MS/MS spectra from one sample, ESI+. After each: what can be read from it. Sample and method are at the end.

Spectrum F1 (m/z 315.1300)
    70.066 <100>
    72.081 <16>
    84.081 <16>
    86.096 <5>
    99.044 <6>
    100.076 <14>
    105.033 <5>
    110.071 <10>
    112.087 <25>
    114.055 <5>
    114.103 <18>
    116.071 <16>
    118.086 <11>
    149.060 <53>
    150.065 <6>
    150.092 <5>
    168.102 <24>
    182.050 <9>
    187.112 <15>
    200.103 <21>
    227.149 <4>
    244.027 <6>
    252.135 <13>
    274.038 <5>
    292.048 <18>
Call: Low-mass fragments fit 118.086 C5H12NO2+, 116.071 C5H10NO2+, 84.081 C5H10N+, 72.081 C4H10N+, 70.066 C4H8N+. Possible markers: 84.081 (lysine or pipecolate immonium), 70.066 (proline immonium). Formula: undetermined. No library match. Retention time: 39 s.

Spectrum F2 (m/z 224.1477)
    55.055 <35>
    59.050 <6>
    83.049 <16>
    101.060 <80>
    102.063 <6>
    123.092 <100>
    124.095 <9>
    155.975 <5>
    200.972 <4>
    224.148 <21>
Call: Composition C12H19N2O2+; not identified further. What was isolated is the M+1 isotope of that ion. (p = 0.94). Retention time: 44 s.

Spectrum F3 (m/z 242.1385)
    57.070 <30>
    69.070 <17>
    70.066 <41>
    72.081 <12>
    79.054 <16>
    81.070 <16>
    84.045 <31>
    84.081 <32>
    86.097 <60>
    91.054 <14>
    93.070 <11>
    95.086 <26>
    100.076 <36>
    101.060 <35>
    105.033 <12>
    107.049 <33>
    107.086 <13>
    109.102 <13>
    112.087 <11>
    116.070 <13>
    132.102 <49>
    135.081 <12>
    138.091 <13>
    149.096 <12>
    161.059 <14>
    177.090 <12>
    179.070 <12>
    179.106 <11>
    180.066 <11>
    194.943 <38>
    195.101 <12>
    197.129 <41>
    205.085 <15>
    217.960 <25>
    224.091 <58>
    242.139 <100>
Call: Ion formula probably C12H20NO4+. (p = 0.84). Retention time: 48 s.
Annotated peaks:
242.139 C12H20NO4+ (precursor)
195.101 C11H15O3+ loss of CH5NO
180.066 C9H10NO3+ loss of C3H10O
179.106 C11H15O2+ loss of CH5NO2
179.070 C10H11O3+ loss of C2H9NO
177.090 C11H13O2+ loss of CH7NO2
161.059 C10H9O2+ loss of C2H11NO2
149.096 C10H13O+ loss of C2H7NO3
138.091 C8H12NO+
135.081 C9H11O+
132.102 C6H14NO2+
116.070 C5H10NO2+
109.102 C8H13+
107.086 C8H11+
107.049 C7H7O+
105.033 C7H5O+
101.060 C5H9O2+
100.076 C5H10NO+
95.086 C7H11+
93.070 C7H9+
91.054 C7H7+
86.097 C5H12N+
84.081 C5H10N+
84.045 C4H6NO+
81.070 C6H9+
79.054 C6H7+
72.081 C4H10N+
70.066 C4H8N+
69.070 C5H9+
57.070 C4H9+

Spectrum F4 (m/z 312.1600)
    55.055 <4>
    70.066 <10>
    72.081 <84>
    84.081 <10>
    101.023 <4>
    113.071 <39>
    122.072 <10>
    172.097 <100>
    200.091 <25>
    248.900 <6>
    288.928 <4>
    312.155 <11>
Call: Low-mass fragments fit 113.071 C5H9N2O+, 84.081 C5H10N+, 72.081 C4H10N+, 70.066 C4H8N+. Formula: undetermined. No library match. Retention time: 52 s.

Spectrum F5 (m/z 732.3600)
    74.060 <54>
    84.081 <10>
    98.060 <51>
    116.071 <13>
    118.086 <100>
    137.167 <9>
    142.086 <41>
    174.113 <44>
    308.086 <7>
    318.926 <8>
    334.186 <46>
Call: Low-mass fragments fit 118.086 C5H12NO2+, 116.071 C5H10NO2+, 84.081 C5H10N+, 74.060 C3H8NO+. Formula: undetermined. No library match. Retention time: 71 s.

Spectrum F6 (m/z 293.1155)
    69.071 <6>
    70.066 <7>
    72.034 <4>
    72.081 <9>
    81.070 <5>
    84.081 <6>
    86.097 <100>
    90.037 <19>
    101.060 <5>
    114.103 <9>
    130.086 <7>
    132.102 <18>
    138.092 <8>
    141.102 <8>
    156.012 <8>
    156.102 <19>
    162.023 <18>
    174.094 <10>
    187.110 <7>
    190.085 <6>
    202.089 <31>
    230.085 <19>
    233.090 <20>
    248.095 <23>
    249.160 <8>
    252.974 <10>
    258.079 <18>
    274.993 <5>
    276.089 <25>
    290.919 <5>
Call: Ion formula probably C11H21N2O5S+. (p = 0.53). Retention time: 74 s.
Annotated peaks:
276.089 C11H18NO5S+ loss of NH3
258.079 C11H16NO4S+ loss of H2O + NH3
248.095 C10H18NO4S+ loss of CH3NO
230.085 C10H16NO3S+ loss of CH5NO2
202.089 C9H16NO2S+ loss of C2H5NO3
190.085 C11H12NO2+
174.094 C8H16NOS+
162.023 C5H8NO3S+
156.102 C8H14NO2+
156.012 C6H6NO2S+
141.102 C7H13N2O+
138.092 C8H12NO+
132.102 C6H14NO2+
130.086 C6H12NO2+
101.060 C5H9O2+
90.037 C3H8NS+
86.097 C5H12N+
84.081 C5H10N+
81.070 C6H9+
72.081 C4H10N+
70.066 C4H8N+
69.071 C5H9+

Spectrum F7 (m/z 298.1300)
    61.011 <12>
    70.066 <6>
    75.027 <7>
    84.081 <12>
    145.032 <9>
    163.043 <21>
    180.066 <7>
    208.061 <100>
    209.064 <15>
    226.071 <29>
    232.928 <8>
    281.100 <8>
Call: Low-mass fragments fit 84.081 C5H10N+, 70.066 C4H8N+. Candidate ion formulas, none certain: C14H20NO6+ 0.18. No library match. Retention time: 91 s.

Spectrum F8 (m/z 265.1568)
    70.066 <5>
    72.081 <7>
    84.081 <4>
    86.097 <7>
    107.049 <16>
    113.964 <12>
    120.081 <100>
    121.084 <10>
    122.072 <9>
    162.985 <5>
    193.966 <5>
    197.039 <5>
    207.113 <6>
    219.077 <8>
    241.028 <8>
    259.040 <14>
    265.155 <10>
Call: [M+H]+ of C14H20N2O3; a weak lead is Phenylalanylvaline, CC(C)C(NC(=O)C(N)Cc1ccccc1)C(=O)O or something close to it. This scan alone may not settle the call. (p = 0.66). Retention time: 95 s.
Ranked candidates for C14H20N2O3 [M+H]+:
0.66 Phenylalanylvaline, CC(C)C(NC(=O)C(N)Cc1ccccc1)C(=O)O
0.34 other
Annotated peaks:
265.155 C14H21N2O3+ (precursor)
207.113 C11H15N2O2+ loss of C3H6O
120.081 C8H10N+
107.049 C7H7O+
86.097 C5H12N+
84.081 C5H10N+
72.081 C4H10N+
70.066 C4H8N+

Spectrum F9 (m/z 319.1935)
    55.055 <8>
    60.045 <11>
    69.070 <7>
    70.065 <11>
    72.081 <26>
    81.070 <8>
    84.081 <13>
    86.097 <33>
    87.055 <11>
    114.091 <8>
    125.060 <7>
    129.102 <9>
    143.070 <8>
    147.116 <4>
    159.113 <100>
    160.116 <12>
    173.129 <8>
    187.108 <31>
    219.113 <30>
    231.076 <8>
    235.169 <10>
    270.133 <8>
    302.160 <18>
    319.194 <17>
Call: Low-mass fragments fit 87.055 C3H7N2O+, 86.097 C5H12N+, 84.081 C5H10N+, 81.070 C6H9+, 72.081 C4H10N+, 70.065 C4H8N+, 69.070 C5H9+, 60.045 C2H6NO+, 55.055 C4H7+. Possible markers: 86.097 (leucine or isoleucine immonium). Formula: undetermined. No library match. Retention time: 111 s.

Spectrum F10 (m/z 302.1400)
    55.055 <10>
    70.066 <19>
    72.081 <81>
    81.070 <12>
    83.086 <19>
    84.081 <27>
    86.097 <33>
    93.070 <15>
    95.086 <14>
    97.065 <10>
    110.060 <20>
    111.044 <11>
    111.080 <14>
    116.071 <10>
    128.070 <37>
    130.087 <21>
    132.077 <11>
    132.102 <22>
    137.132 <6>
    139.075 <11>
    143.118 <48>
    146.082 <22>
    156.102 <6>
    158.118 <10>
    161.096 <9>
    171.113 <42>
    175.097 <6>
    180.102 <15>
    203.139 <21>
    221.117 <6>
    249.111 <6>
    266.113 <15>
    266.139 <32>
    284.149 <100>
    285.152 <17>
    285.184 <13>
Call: Low-mass fragments fit 137.132 C10H17+, 116.071 C5H10NO2+, 95.086 C7H11+, 93.070 C7H9+, 86.097 C5H12N+, 84.081 C5H10N+, 83.086 C6H11+, 81.070 C6H9+, 72.081 C4H10N+, 70.066 C4H8N+, 55.055 C4H7+. Possible markers: 86.097 (leucine or isoleucine immonium), 84.081 (lysine or pipecolate immonium), 70.066 (proline immonium). Formula: undetermined. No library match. Retention time: 117 s.

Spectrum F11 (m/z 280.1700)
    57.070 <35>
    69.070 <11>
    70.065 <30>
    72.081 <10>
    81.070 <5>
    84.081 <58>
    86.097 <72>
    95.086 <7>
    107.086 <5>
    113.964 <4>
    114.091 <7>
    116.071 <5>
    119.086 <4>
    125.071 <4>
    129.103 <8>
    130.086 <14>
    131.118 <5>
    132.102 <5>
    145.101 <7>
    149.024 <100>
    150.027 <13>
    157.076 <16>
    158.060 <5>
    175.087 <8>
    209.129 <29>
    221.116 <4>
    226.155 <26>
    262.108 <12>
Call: Low-mass fragments fit 107.086 C8H11+, 95.086 C7H11+, 86.097 C5H12N+, 84.081 C5H10N+, 81.070 C6H9+, 72.081 C4H10N+, 70.065 C4H8N+, 69.070 C5H9+, 57.070 C4H9+. Possible markers: 86.097 (leucine or isoleucine immonium), 84.081 (lysine or pipecolate immonium), 70.065 (proline immonium). Formula: undetermined. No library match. Retention time: 120 s.

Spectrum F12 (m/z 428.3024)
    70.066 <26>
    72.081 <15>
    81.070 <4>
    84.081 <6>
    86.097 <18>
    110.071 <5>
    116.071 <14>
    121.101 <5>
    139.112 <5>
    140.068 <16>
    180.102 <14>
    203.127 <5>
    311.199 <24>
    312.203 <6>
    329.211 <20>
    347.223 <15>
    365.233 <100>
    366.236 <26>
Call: Low-mass fragments fit 116.071 C5H10NO2+, 86.097 C5H12N+, 84.081 C5H10N+, 72.081 C4H10N+, 70.066 C4H8N+. Possible markers: 86.097 (leucine or isoleucine immonium), 70.066 (proline immonium). Candidate ion formulas, none certain: C23H42NO6+ 0.23. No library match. Retention time: 125 s.

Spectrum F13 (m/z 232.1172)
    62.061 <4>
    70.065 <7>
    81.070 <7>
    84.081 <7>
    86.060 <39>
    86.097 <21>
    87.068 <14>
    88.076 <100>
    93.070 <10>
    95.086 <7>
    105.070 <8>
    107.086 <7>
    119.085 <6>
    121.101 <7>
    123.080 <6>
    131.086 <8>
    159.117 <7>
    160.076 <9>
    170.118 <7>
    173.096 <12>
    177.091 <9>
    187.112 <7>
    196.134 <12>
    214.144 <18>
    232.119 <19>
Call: Likely formula C10H17NO5 ([M+H]+, ion C10H18NO5+). This scan alone may not settle the call. (p = 0.72). Retention time: 127 s.
Annotated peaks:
232.119 C10H18NO5+ (precursor)
170.118 C9H16NO2+ loss of CH2O3
160.076 C10H10NO+ loss of H8O4
123.080 C8H11O+
119.085 C9H11+
107.086 C8H11+
105.070 C8H9+
95.086 C7H11+
93.070 C7H9+
88.076 C4H10NO+
86.097 C5H12N+
86.060 C4H8NO+
84.081 C5H10N+
81.070 C6H9+
70.065 C4H8N+
62.061 C2H8NO+

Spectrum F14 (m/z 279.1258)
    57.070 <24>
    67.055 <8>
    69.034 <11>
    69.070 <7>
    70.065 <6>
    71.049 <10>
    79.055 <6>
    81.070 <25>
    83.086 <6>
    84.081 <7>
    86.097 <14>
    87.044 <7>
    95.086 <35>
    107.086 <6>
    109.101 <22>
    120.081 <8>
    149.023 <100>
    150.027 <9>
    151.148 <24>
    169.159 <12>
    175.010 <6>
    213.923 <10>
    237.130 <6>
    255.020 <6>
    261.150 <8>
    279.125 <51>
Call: Low-mass fragments fit 151.148 C11H19+, 120.081 C8H10N+, 109.101 C8H13+, 107.086 C8H11+, 95.086 C7H11+, 87.044 C4H7O2+, 86.097 C5H12N+, 84.081 C5H10N+, 83.086 C6H11+, 81.070 C6H9+, 79.055 C6H7+, 70.065 C4H8N+, 69.070 C5H9+, 67.055 C5H7+, 57.070 C4H9+. Formula: undetermined. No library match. Retention time: 139 s.

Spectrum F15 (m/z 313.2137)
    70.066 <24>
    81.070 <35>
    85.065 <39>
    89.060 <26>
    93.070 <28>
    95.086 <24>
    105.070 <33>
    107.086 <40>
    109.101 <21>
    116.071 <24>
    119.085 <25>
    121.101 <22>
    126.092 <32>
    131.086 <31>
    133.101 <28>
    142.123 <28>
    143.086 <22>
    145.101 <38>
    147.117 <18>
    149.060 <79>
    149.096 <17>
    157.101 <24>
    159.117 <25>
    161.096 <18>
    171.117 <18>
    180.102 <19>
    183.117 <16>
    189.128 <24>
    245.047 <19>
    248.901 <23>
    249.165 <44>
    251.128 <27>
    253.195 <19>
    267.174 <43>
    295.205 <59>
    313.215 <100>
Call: Precursor loses H2O to 295.205. Low-mass fragments fit 159.117 C12H15+, 157.101 C12H13+, 147.117 C11H15+, 145.101 C11H13+, 131.086 C10H11+, 119.085 C9H11+, 116.071 C5H10NO2+, 109.101 C8H13+, 107.086 C8H11+, 105.070 C8H9+, 95.086 C7H11+, 93.070 C7H9+, 89.060 C4H9O2+, 81.070 C6H9+, 70.066 C4H8N+. Possible markers: 89.060 (polyethylene glycol unit), 70.066 (proline immonium). Formula: undetermined. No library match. Retention time: 148 s.

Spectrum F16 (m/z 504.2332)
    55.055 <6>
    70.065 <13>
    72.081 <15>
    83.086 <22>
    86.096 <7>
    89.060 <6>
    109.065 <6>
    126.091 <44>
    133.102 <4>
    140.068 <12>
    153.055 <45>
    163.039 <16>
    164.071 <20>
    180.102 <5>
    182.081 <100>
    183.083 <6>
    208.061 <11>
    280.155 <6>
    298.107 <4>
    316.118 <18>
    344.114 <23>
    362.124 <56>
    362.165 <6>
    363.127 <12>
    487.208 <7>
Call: Ion formula probably C25H34N3O8+. (p = 0.61). Retention time: 152 s.
Annotated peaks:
487.208 C25H31N2O8+ loss of NH3
362.124 C18H20NO7+
344.114 C18H18NO6+
316.118 C17H18NO5+
298.107 C17H16NO4+
280.155 C15H22NO4+
208.061 C10H10NO4+
182.081 C9H12NO3+
180.102 C10H14NO2+
164.071 C9H10NO2+
163.039 C9H7O3+
153.055 C8H9O3+
126.091 C7H12NO+
109.065 C7H9O+
89.060 C4H9O2+
86.096 C5H12N+
83.086 C6H11+
72.081 C4H10N+
70.065 C4H8N+
55.055 C4H7+

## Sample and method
Organism or sample type: Rattus norvegicus
Acquired on: Q Exactive
Material: feces
Title: ONR RatStudy
Tags: Sleep Deprivation
Repository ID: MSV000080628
